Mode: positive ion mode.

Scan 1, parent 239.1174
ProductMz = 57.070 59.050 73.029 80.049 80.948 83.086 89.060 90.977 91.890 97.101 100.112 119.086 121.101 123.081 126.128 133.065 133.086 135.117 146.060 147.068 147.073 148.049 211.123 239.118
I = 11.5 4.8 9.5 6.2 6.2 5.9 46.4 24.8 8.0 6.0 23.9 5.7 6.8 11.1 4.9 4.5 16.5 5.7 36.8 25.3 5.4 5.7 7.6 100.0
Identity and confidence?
Tentative composition C15H15N2O+. A better scan would help confirm this. It comes off at 322 s.

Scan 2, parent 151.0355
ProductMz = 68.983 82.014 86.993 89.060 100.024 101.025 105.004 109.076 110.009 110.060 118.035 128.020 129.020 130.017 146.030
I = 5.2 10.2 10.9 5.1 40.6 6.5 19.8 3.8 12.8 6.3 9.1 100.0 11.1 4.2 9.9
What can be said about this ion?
Likely magnesium adduct ion: MgC5H7N2O2+. (p = 0.79). It comes off at 325 s.

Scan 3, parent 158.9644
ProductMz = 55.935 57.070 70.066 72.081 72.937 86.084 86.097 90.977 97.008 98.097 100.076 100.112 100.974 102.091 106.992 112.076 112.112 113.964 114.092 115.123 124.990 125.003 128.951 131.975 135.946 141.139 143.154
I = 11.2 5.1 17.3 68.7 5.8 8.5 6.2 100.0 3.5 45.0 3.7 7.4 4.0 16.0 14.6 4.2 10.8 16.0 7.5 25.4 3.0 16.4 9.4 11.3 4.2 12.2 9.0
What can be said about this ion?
Formula: undetermined. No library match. It comes off at 313 s.

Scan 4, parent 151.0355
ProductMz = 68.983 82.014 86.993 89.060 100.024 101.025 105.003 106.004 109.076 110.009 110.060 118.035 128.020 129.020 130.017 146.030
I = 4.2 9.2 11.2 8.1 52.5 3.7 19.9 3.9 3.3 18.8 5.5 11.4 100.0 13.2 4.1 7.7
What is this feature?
Likely magnesium adduct ion: MgC5H7N2O2+. (p = 0.79). It comes off at 315 s.

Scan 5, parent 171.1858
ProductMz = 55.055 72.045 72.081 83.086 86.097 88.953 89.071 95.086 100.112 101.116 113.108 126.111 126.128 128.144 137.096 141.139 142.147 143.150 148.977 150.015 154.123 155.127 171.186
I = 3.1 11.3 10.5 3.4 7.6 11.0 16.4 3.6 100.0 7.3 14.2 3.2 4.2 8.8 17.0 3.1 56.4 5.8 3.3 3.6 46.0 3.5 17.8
ann = - - [C4H10N+ (loss of C6H13N)] - [C5H12N+ (loss of C5H11N)] - - - [C6H14N+ (loss of C4H9N)] - [C6H13N2+ (loss of C4H10)] - [C8H16N+ (loss of C2H7N)] [C8H18N+ (loss of C2H5N)] - - - - - - - - [precursor]
What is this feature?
Likely formula C10H22N2 ([M+H]+, ion C10H23N2+). (p = 0.88). It comes off at 307 s.

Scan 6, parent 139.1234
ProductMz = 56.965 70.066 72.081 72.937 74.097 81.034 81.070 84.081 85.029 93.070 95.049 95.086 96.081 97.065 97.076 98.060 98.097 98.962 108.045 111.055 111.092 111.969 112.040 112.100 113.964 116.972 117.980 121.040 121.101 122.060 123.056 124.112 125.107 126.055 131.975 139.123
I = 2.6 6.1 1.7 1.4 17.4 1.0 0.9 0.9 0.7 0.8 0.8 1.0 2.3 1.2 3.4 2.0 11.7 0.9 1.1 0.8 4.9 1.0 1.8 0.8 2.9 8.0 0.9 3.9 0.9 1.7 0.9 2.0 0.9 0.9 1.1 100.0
ann = - [C4H8N+ (loss of C4H7N)] [C4H10N+ (loss of C4H5N)] - [C4H12N+ (loss of C4H3N)] - [C6H9+ (loss of C2H6N2)] [C5H10N+ (loss of C3H5N)] - [C7H9+ (loss of CH6N2)] - [C7H11+ (loss of CH4N2)] [C6H10N+ (loss of C2H5N)] - [C5H9N2+ (loss of C3H6)] - [C6H12N+ (loss of C2H3N)] - - - [C6H11N2+ (loss of C2H4)] - - - - - - - - - - - [C7H13N2+ (loss of CH2)] - - [precursor]
Annotation?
Tentative composition C8H15N2+. The call may need more than this one scan. (p = 0.73). It comes off at 313 s.

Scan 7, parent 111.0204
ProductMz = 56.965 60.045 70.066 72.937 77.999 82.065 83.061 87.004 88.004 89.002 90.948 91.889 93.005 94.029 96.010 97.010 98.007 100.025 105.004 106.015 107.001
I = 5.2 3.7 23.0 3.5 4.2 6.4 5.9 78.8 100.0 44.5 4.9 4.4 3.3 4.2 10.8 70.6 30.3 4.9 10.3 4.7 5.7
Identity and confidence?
Formula: undetermined. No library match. It comes off at 326 s.

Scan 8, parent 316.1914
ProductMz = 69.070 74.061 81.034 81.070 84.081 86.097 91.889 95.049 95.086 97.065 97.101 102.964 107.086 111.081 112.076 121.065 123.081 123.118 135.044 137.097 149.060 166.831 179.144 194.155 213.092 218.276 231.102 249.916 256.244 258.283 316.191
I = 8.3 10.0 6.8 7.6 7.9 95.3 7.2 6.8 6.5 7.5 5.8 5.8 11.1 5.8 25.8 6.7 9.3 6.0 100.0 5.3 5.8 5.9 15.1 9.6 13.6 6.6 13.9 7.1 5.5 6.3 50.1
ann = [C5H9+] [C3H8NO+] [C5H5O+] [C6H9+] [C5H10N+ tetrahydropyridinium (piperidine type)] [C5H12N+ from *N1CCCCC1] - [C6H7O+] [C7H11+] [C6H9O+] [C7H13+] - [C8H11+] [C7H11O+] [C6H10NO+ from *C(=O)N1CCCCC1] [C8H9O+] [C8H11O+] [C9H15+] [C8H7O2+] [C9H13O+] [C9H9O2+ from *C=Cc1ccc2c(c1)OCO2] - [C12H19O+] [C12H20NO+ from *C=CCCCCC(=O)N1CCCCC1] [C14H13O2+] - [C14H15O3+ from *C(=O)CCCCC=Cc1ccc2c(c1)OCO2] - - - [precursor]
Which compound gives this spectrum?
Likely piperettine, O=C(CCCCC=Cc1ccc2c(c1)OCO2)N1CCCCC1 (C19H25NO3, [M+H]+). (p = 0.75). It comes off at 327 s.
Chance of each structure for C19H25NO3 [M+H]+: piperettine, O=C(CCCCC=Cc1ccc2c(c1)OCO2)N1CCCCC1 (75%); not listed (25%)

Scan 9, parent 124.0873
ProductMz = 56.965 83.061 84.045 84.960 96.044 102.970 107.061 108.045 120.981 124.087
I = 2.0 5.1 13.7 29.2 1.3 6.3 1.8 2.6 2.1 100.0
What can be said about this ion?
Tentative composition C6H10N3+. The call may need more than this one scan. It comes off at 327 s.

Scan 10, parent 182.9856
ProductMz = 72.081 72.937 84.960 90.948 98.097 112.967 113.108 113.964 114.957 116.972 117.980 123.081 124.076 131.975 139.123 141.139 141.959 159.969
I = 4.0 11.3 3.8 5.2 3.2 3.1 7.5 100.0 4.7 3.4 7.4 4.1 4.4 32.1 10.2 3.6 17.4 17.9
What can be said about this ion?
Likely inorganic or metal-containing ion. (p = 0.80). It comes off at 309 s.

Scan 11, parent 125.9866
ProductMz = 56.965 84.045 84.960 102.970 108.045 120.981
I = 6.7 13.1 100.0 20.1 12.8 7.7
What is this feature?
Likely calcium adduct ion: CaC3H4NO2+. (p = 0.65). It comes off at 310 s.

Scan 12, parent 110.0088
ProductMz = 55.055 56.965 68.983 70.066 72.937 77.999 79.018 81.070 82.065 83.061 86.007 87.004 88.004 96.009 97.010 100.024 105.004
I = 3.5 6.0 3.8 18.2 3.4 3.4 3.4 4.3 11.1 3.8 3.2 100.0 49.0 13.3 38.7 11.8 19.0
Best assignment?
Likely magnesium adduct ion: MgC3H4NO2+. (p = 0.94). It comes off at 309 s.

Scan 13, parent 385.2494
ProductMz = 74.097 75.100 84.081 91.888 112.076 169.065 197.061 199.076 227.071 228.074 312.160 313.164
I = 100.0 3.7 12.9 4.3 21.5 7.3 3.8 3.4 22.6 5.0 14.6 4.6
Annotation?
Ranked ion formulas (unconfirmed): C23H33N2O3+, score 0.62. The first would be C23H32N2O3 as [M+H]+. Under C23H33N2O3+: main product ions: 312.160 C19H22NO3+, 227.071 C14H11O3+, 169.065 C12H9O+, 112.076 C6H10NO+, 84.081 C5H10N+, 74.097 C4H12N+. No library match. It comes off at 304 s.

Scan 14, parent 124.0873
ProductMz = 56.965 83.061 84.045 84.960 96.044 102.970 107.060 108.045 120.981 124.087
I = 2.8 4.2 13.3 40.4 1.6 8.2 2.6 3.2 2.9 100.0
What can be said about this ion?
Tentative composition C6H10N3+. The call may need more than this one scan. It comes off at 314 s.

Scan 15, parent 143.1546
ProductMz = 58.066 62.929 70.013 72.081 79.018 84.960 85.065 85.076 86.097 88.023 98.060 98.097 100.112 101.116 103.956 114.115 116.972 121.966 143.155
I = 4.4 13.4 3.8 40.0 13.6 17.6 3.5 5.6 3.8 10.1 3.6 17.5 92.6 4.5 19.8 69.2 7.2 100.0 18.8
ann = [C3H8N+ (loss of C5H11N)] - - [C4H10N+ (loss of C4H9N)] - - - [C4H9N2+ (loss of C4H10)] - - - [C6H12N+ (loss of C2H7N)] [C6H14N+ (loss of C2H5N)] - - - - - [precursor]
Which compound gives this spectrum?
Likely formula C8H18N2 ([M+H]+, ion C8H19N2+). (p = 0.81). It comes off at 325 s.

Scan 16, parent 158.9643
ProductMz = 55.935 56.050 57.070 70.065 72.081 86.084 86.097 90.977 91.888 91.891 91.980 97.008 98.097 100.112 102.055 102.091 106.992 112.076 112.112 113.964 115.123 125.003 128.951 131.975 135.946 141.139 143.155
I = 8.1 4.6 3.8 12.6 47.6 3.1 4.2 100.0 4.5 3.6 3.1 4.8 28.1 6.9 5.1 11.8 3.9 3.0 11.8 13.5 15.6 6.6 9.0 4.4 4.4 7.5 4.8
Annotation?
Likely inorganic or metal-containing ion. A better scan would help confirm this. (p = 0.78). It comes off at 324 s.

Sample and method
Sample origin: Homo sapiens
MS platform: Q Exactive
Preparation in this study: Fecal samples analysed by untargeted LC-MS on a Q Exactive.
Material: feces
Clinical group: inflammatory bowel disease
Title: IBD Stool Samples Metabolomics
